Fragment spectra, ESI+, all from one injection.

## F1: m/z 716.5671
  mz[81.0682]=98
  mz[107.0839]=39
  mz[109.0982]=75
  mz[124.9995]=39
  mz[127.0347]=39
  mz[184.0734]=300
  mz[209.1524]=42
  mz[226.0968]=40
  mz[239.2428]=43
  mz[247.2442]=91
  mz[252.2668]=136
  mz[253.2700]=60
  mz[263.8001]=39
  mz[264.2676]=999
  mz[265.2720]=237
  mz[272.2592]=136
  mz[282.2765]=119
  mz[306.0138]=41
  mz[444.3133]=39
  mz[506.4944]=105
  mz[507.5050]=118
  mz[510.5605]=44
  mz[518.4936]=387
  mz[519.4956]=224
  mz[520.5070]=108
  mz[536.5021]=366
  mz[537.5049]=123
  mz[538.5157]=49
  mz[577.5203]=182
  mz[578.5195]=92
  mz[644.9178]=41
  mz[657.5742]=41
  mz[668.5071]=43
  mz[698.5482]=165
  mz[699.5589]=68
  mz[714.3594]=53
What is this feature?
Neutral losses: C6H12O6 to 536.5021. No confident formula. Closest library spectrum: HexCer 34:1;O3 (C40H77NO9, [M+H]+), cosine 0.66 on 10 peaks; too weak to name it. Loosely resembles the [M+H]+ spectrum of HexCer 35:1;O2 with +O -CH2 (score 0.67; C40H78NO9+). It comes off at 10.8 min.

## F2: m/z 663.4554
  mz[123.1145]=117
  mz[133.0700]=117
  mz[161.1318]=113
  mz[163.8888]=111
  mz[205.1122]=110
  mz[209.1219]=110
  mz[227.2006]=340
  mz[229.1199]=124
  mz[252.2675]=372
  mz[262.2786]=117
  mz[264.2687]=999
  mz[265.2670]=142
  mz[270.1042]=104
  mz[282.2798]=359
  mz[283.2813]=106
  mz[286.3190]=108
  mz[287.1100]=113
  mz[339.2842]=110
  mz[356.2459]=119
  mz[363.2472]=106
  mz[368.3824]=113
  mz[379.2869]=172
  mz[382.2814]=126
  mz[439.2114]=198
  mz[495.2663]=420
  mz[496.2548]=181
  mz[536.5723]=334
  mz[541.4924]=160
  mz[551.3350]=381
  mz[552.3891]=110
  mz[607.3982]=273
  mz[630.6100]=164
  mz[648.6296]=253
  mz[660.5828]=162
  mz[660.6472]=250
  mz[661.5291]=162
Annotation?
The ion is C42H64O4P+. This scan alone may not settle the call. Much of the strong signal is not assigned to this ion. It comes off at 11.1 min.

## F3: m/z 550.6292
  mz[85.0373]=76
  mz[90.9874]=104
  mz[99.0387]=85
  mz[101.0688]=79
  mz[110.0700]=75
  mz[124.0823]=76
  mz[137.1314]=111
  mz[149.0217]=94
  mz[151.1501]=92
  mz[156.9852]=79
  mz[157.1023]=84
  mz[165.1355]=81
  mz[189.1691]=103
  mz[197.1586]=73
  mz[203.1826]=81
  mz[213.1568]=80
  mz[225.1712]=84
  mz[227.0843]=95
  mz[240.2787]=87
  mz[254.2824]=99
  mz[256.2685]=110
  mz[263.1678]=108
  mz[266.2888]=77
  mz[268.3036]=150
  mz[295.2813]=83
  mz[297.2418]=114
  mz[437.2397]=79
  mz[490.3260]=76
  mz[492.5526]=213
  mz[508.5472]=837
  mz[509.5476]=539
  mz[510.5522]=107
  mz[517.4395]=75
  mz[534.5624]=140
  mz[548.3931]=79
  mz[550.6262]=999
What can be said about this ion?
Tentative composition C38H80N+. Much of the strong signal is not assigned to this ion. It comes off at 10.7 min.

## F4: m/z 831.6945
  mz[104.1051]=45
  mz[119.0840]=43
  mz[124.0813]=55
  mz[134.8845]=43
  mz[135.1732]=54
  mz[165.1179]=50
  mz[184.0733]=999
  mz[185.0741]=191
  mz[186.0817]=43
  mz[186.1413]=42
  mz[251.9458]=57
  mz[284.0132]=39
  mz[299.0612]=47
  mz[302.0905]=67
  mz[303.1452]=51
  mz[309.2846]=40
  mz[329.0594]=48
  mz[389.3096]=56
  mz[393.2495]=43 = C18H38N2O5P+
  mz[435.3096]=47
  mz[494.5615]=49
  mz[508.5528]=40
  mz[518.4218]=50
  mz[551.5117]=45 = C34H67N2O3+
  mz[570.3235]=45
  mz[579.5079]=41
  mz[656.4745]=43
  mz[671.6417]=48
  mz[674.5659]=42
  mz[695.3750]=41
  mz[707.4940]=53
  mz[773.5188]=48
  mz[775.5214]=40
  mz[787.5412]=47
  mz[829.6691]=67
  mz[831.6949]=62 = precursor
Best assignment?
Ion C47H96N2O7P+, likely [M+H]+ of C47H95N2O7P; structure open. Likely class: Glycerophospholipids. (p = 0.75). It comes off at 10.8 min.

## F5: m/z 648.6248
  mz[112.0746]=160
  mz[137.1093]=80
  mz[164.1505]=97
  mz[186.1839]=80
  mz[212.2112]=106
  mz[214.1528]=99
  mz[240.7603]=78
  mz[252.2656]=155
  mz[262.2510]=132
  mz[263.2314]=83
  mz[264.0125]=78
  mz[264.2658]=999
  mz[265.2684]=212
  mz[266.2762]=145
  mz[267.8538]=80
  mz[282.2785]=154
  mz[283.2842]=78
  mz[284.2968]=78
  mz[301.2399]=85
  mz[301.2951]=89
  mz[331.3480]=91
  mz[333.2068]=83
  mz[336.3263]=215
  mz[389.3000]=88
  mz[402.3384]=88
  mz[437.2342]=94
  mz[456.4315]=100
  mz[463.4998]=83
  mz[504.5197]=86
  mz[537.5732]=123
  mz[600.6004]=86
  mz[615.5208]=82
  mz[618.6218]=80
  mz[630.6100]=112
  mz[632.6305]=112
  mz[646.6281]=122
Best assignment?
Tentative composition C42H82NO3+. This scan alone may not settle the call. Much of the strong signal is not assigned to this ion. It comes off at 11.0 min.

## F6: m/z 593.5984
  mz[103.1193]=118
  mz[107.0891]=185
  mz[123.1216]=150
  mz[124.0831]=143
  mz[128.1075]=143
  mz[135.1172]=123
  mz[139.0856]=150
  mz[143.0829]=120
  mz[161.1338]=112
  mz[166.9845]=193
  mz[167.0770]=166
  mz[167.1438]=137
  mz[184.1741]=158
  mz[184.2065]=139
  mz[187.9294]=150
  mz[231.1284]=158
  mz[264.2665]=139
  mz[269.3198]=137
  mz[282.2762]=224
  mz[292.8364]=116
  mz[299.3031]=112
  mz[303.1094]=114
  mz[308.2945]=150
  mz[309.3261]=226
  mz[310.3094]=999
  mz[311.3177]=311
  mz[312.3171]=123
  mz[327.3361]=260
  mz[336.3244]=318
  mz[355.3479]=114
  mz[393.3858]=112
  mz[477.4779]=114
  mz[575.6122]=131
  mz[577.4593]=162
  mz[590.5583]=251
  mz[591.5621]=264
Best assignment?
Tentative composition C38H77N2O2+. It comes off at 11.3 min.

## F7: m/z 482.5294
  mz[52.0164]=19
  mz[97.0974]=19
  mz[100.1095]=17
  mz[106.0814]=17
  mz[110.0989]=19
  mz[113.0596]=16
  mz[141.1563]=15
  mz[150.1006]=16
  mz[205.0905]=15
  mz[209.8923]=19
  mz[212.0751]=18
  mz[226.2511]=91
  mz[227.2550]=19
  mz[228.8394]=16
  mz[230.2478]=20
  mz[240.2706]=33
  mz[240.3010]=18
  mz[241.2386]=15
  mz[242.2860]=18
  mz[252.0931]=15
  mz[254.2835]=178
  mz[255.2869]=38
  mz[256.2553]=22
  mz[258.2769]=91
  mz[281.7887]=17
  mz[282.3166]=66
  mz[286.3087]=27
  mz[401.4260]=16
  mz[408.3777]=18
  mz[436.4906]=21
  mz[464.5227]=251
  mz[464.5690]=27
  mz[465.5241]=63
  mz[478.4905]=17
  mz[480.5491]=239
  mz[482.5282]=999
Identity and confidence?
Tentative composition C32H68NO+. This spectrum alone may not be enough to confirm it. It comes off at 11.3 min.

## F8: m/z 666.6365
  mz[66.9739]=44
  mz[97.0964]=47
  mz[104.0411]=49
  mz[111.1108]=55
  mz[124.0886]=54
  mz[125.0903]=61
  mz[125.1304]=46
  mz[144.0619]=48
  mz[157.1217]=61 = C9H17O2+
  mz[181.1544]=47
  mz[248.2604]=49
  mz[252.2668]=244 = C17H34N+
  mz[253.2665]=113
  mz[256.2382]=46
  mz[264.2683]=999 = C18H34N+
  mz[265.2713]=179
  mz[282.2764]=126
  mz[283.2781]=136
  mz[292.2975]=52
  mz[293.3094]=47
  mz[314.2427]=49
  mz[343.1790]=45
  mz[349.3488]=46
  mz[385.3857]=55
  mz[513.4937]=49
  mz[585.8729]=49
  mz[618.5527]=49
  mz[619.6273]=51
  mz[630.5396]=56
  mz[630.6213]=162 = C42H80NO2+ (2 H2O lost)
  mz[631.6157]=64
  mz[648.6256]=104 = C42H82NO3+ (H2O lost)
  mz[663.5845]=48
  mz[663.7471]=45
  mz[664.4647]=51
  mz[664.6731]=57
Identity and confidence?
Likely the lipid Cer 42:1;O3 (C42H83NO4, [M+H]+). (p = 0.75). It comes off at 11.3 min.

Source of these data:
Species named by the depositors: Pseudomonas aeruginosa group
Instrument: maXis
Health: cystic fibrosis
Setting: pH 5
Material: sputum culture in artificial CF medium
Study: WinCF pH Experiments
